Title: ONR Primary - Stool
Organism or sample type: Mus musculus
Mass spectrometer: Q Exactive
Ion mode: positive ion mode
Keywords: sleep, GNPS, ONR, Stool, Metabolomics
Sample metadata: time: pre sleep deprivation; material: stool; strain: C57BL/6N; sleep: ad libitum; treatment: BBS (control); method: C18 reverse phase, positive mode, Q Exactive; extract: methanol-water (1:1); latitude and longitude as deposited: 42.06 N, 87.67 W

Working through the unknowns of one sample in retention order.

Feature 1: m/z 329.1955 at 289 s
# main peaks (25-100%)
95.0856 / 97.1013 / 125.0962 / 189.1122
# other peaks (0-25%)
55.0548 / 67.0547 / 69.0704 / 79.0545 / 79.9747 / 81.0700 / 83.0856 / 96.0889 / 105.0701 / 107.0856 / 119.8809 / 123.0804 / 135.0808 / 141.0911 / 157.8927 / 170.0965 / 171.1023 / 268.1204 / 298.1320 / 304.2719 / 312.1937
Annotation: Likely formula C17H28O6 ([M+H]+, ion C17H29O6+).
Peak assignments: m/z 189.1122 C9H17O4+; m/z 171.1023 C9H15O3+; m/z 141.0911 C8H13O2+; m/z 135.0808 C9H11O+; m/z 125.0962 C8H13O+; m/z 123.0804 C8H11O+; m/z 107.0856 C8H11+; m/z 105.0701 C8H9+; m/z 97.1013 C7H13+; m/z 95.0856 C7H11+; m/z 83.0856 C6H11+; m/z 81.0700 C6H9+; m/z 79.0545 C6H7+; m/z 69.0704 C5H9+; m/z 67.0547 C5H7+; m/z 55.0548 C4H7+

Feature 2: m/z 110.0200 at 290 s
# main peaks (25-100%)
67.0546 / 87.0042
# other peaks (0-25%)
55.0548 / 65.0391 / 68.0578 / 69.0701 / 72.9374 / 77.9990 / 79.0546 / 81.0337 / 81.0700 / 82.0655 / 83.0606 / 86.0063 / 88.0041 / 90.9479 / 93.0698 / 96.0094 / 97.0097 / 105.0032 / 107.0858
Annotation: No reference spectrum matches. No confident formula.

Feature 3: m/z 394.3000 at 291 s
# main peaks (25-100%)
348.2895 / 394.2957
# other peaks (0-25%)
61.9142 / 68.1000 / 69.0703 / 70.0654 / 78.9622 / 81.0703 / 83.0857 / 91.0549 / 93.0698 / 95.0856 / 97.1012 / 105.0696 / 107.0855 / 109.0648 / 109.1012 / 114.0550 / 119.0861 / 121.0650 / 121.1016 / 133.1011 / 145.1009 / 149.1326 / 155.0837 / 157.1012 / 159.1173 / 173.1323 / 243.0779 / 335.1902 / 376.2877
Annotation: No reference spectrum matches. No confident formula. Low-mass fragments fit 173.1323 C13H17+, 159.1173 C12H15+, 157.1012 C12H13+, 145.1009 C11H13+, 133.1011 C10H13+, 119.0861 C9H11+, 114.0550 C5H8NO2+, 109.1012 C8H13+, 107.0855 C8H11+, 97.1012 C7H13+, 95.0856 C7H11+, 81.0703 C6H9+.

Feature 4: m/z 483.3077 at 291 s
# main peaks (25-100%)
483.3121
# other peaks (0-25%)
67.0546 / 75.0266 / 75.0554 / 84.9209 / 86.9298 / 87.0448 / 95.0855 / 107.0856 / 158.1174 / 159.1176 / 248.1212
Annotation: Ion formula probably C30H43O5+. A better scan would help confirm this.

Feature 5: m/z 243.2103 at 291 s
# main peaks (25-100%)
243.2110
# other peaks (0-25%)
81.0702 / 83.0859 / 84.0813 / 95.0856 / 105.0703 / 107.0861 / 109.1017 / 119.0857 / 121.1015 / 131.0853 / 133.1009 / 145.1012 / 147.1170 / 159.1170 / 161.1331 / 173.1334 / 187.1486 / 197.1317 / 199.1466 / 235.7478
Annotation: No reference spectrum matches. No confident formula. Neutral losses: C4H8 to 187.1486. Low-mass fragments fit 161.1331 C12H17+, 159.1170 C12H15+, 147.1170 C11H15+, 145.1012 C11H13+, 133.1009 C10H13+, 131.0853 C10H11+, 121.1015 C9H13+, 119.0857 C9H11+, 109.1017 C8H13+, 107.0861 C8H11+, 105.0703 C8H9+, 95.0856 C7H11+, 83.0859 C6H11+, 81.0702 C6H9+.

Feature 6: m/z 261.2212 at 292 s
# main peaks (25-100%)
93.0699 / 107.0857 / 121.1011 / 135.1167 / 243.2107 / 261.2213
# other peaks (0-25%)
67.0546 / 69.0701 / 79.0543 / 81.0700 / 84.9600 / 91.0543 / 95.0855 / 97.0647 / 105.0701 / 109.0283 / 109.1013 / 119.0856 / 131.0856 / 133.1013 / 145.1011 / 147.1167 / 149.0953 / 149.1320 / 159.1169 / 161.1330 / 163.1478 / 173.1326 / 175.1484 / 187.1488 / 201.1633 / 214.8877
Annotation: Tentatively the lipid FA 18:3 (C18H30O2, [M+H-H2O]+).
Peak assignments: m/z 261.2213 C18H29O+ (precursor); m/z 243.2107 C18H27+; m/z 201.1633 C15H21+; m/z 187.1488 C14H19+; m/z 175.1484 C13H19+; m/z 173.1326 C13H17+; m/z 163.1478 C12H19+; m/z 161.1330 C12H17+; m/z 159.1169 C12H15+; m/z 149.1320 C11H17+; m/z 149.0953 C10H13O+; m/z 147.1167 C11H15+; m/z 145.1011 C11H13+; m/z 135.1167 C10H15+; m/z 133.1013 C10H13+; m/z 131.0856 C10H11+; m/z 121.1011 C9H13+; m/z 119.0856 C9H11+; m/z 109.1013 C8H13+; m/z 107.0857 C8H11+; m/z 105.0701 C8H9+; m/z 97.0647 C6H9O+; m/z 95.0855 C7H11+; m/z 93.0699 C7H9+; m/z 91.0543 C7H7+; m/z 81.0700 C6H9+; m/z 79.0543 C6H7+; m/z 69.0701 C5H9+; m/z 67.0546 C5H7+

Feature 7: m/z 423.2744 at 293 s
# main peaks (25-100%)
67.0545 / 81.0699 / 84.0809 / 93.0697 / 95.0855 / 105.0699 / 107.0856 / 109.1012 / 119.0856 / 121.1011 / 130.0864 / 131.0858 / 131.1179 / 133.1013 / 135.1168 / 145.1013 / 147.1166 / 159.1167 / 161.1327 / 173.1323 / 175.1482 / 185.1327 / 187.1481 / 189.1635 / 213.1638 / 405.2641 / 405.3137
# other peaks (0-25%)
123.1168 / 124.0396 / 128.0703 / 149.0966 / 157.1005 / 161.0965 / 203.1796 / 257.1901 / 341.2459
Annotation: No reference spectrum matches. Candidate ion formulas, none certain: C25H35N4O2+ 0.32. Neutral losses: H2O to 405.2641. Low-mass fragments fit 173.1323 C13H17+, 161.1327 C12H17+, 159.1167 C12H15+, 157.1005 C12H13+, 149.0966 C10H13O+, 147.1166 C11H15+, 145.1013 C11H13+, 135.1168 C10H15+, 133.1013 C10H13+, 131.1179 C6H15N2O+, 131.0858 C10H11+, 130.0864 C6H12NO2+, 124.0396 C6H6NO2+, 123.1168 C9H15+, 121.1011 C9H13+, 119.0856 C9H11+, 109.1012 C8H13+, 107.0856 C8H11+, 105.0699 C8H9+, 95.0855 C7H11+, 93.0697 C7H9+, 84.0809 C5H10N+, 81.0699 C6H9+, 67.0545 C5H7+. Often a marker: 84.0809 (lysine or pipecolate immonium); isomers are possible.

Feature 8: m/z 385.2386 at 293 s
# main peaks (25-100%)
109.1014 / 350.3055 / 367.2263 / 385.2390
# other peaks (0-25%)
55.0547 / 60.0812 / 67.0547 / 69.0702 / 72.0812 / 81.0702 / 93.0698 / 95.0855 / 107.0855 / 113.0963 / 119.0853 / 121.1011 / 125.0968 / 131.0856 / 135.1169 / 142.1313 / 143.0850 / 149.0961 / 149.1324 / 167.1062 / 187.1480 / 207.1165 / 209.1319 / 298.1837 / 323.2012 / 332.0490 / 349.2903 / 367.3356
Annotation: Ion formula probably C24H33O4+.
Peak assignments: m/z 385.2390 C24H33O4+ (precursor); m/z 367.2263 C24H31O3+; m/z 323.2012 C22H27O2+; m/z 209.1319 C16H17+; m/z 207.1165 C16H15+; m/z 187.1480 C14H19+; m/z 167.1062 C10H15O2+; m/z 149.1324 C11H17+; m/z 149.0961 C10H13O+; m/z 143.0850 C11H11+; m/z 135.1169 C10H15+; m/z 131.0856 C10H11+; m/z 125.0968 C8H13O+; m/z 121.1011 C9H13+; m/z 119.0853 C9H11+; m/z 113.0963 C7H13O+; m/z 109.1014 C8H13+; m/z 107.0855 C8H11+; m/z 95.0855 C7H11+; m/z 93.0698 C7H9+; m/z 81.0702 C6H9+; m/z 69.0702 C5H9+; m/z 67.0547 C5H7+; m/z 55.0547 C4H7+

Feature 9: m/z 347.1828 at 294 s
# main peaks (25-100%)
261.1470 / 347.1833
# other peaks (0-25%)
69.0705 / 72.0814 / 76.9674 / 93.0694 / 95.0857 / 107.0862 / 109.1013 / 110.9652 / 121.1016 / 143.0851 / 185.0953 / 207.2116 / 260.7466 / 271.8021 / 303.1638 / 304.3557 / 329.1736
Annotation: Likely formula C18H28O5 ([M+Na]+, ion C18H28NaO5+). A better scan would help confirm this.
Peak assignments: m/z 347.1833 C18H28NaO5+ (precursor); m/z 329.1736 C18H26NaO4+; m/z 261.1470 C14H22NaO3+; m/z 207.2116 C15H27+; m/z 185.0953 C13H13O+; m/z 143.0851 C11H11+; m/z 121.1016 C9H13+; m/z 109.1013 C8H13+; m/z 107.0862 C8H11+; m/z 95.0857 C7H11+; m/z 93.0694 C7H9+; m/z 69.0705 C5H9+

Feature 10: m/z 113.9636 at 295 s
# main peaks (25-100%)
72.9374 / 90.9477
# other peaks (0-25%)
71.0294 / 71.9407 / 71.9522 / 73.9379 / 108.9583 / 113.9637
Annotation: Probably not a sample metabolite as such: iron adduct ion, FeC2H4NO+.

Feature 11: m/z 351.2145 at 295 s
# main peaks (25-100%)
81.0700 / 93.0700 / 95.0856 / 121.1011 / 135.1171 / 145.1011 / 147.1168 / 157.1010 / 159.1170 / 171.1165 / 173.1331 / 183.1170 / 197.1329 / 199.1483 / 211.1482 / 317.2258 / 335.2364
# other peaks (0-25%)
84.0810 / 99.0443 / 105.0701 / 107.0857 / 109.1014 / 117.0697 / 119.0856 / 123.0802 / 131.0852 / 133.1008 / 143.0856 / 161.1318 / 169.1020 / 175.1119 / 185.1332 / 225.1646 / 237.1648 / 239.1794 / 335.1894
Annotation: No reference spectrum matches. No confident formula. Low-mass fragments fit 173.1331 C13H17+, 171.1165 C13H15+, 169.1020 C13H13+, 161.1318 C12H17+, 159.1170 C12H15+, 157.1010 C12H13+, 147.1168 C11H15+, 145.1011 C11H13+, 143.0856 C11H11+, 135.1171 C10H15+, 133.1008 C10H13+, 131.0852 C10H11+, 121.1011 C9H13+, 119.0856 C9H11+, 117.0697 C9H9+, 109.1014 C8H13+, 107.0857 C8H11+, 105.0701 C8H9+, 99.0443 C5H7O2+, 95.0856 C7H11+, 93.0700 C7H9+, 84.0810 C5H10N+, 81.0700 C6H9+. Often a marker: 84.0810 (lysine or pipecolate immonium); isomers are possible.

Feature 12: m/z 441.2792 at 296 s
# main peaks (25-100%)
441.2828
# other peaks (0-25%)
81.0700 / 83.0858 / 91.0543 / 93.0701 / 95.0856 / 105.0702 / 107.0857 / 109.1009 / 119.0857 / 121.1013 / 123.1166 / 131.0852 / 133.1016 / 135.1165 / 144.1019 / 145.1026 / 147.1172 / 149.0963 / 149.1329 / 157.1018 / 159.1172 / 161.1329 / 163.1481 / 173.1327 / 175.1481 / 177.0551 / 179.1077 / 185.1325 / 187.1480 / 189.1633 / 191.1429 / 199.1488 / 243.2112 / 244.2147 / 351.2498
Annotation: Ion formula probably C20H43NO7P+. The selected precursor is its M+1 isotope peak.

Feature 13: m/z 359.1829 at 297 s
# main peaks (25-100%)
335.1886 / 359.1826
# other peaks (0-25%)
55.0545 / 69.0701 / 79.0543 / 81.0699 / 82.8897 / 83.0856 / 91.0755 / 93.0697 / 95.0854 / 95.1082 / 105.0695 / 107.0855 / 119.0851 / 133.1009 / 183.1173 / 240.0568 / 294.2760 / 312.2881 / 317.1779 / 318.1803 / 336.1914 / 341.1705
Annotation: Likely formula C19H28O5 ([M+Na]+, ion C19H28NaO5+).

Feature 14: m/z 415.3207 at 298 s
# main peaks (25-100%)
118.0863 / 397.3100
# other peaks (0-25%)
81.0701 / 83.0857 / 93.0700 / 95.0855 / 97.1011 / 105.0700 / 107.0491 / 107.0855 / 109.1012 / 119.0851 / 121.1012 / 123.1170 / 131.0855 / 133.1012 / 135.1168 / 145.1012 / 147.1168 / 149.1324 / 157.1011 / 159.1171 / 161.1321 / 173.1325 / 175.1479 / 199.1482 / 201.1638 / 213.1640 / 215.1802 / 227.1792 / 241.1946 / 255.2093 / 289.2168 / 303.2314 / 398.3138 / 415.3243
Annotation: Likely trihydroxycholestanoic acid, CC(CCCC(C)C1CCC2C3C(O)CC4CC(O)CCC4(C)C3CC(O)C12C)C(=O)O or a close isomer (C27H46O5, [M+H-2H2O]+).
Chance of each structure for C27H46O5 [M+H-2H2O]+: 21% trihydroxycholestanoic acid, CC(CCCC(C)C1CCC2C3C(O)CC4CC(O)CCC4(C)C3CC(O)C12C)C(=O)O; 6% CC(CCCC(C)C1CC(O)C2C3C(O)CC4CC(O)CCC4(C)C3CCC12C)C(=O)O; 4% CCC1C(O)C2C(CC(O)C3(C)C(C(C)CC(C)C(=O)O)CCC23)C2(C)CCC(O)CC12; 69% none of these
Peak assignments: m/z 415.3243 C27H43O3+ (precursor); m/z 397.3100 C27H41O2+; m/z 303.2314 C20H31O2+; m/z 289.2168 C19H29O2+; m/z 241.1946 C18H25+; m/z 227.1792 C17H23+; m/z 215.1802 C16H23+; m/z 213.1640 C16H21+; m/z 201.1638 C15H21+; m/z 199.1482 C15H19+; m/z 175.1479 C13H19+; m/z 173.1325 C13H17+; m/z 161.1321 C12H17+; m/z 159.1171 C12H15+; m/z 157.1011 C12H13+; m/z 149.1324 C11H17+; m/z 147.1168 C11H15+; m/z 145.1012 C11H13+; m/z 135.1168 C10H15+; m/z 133.1012 C10H13+; m/z 131.0855 C10H11+; m/z 123.1170 C9H15+; m/z 121.1012 C9H13+; m/z 119.0851 C9H11+; m/z 109.1012 C8H13+; m/z 107.0855 C8H11+; m/z 107.0491 C7H7O+; m/z 105.0700 C8H9+; m/z 97.1011 C7H13+; m/z 95.0855 C7H11+; m/z 93.0700 C7H9+; m/z 83.0857 C6H11+; m/z 81.0701 C6H9+

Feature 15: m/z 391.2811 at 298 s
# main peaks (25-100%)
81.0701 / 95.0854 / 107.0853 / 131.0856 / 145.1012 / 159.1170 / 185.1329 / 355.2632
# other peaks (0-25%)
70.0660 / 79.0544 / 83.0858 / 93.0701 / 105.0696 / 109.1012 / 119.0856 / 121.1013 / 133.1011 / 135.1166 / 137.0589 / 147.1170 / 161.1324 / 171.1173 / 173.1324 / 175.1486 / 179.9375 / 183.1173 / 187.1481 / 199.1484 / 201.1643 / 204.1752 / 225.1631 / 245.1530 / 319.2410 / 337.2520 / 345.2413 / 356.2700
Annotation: Ion formula probably C24H39O4+.
Peak assignments: m/z 355.2632 C24H35O2+; m/z 345.2413 C22H33O3+; m/z 337.2520 C24H33O+; m/z 319.2410 C24H31+; m/z 245.1530 C16H21O2+; m/z 201.1643 C15H21+; m/z 199.1484 C15H19+; m/z 187.1481 C14H19+; m/z 185.1329 C14H17+; m/z 183.1173 C14H15+; m/z 175.1486 C13H19+; m/z 173.1324 C13H17+; m/z 171.1173 C13H15+; m/z 161.1324 C12H17+; m/z 159.1170 C12H15+; m/z 147.1170 C11H15+; m/z 145.1012 C11H13+; m/z 137.0589 C8H9O2+; m/z 135.1166 C10H15+; m/z 133.1011 C10H13+; m/z 131.0856 C10H11+; m/z 121.1013 C9H13+; m/z 119.0856 C9H11+; m/z 109.1012 C8H13+; m/z 107.0853 C8H11+; m/z 105.0696 C8H9+; m/z 95.0854 C7H11+; m/z 93.0701 C7H9+; m/z 83.0858 C6H11+; m/z 81.0701 C6H9+; m/z 79.0544 C6H7+

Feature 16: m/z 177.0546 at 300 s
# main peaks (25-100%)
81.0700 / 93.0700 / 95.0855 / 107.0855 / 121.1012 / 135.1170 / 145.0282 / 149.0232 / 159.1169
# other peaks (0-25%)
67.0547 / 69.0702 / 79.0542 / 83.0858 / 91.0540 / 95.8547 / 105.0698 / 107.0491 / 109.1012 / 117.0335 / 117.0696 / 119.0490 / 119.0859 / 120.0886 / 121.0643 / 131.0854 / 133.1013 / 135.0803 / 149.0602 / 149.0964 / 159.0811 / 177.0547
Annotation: Ion formula C10H9O3+; adduct and structure open.
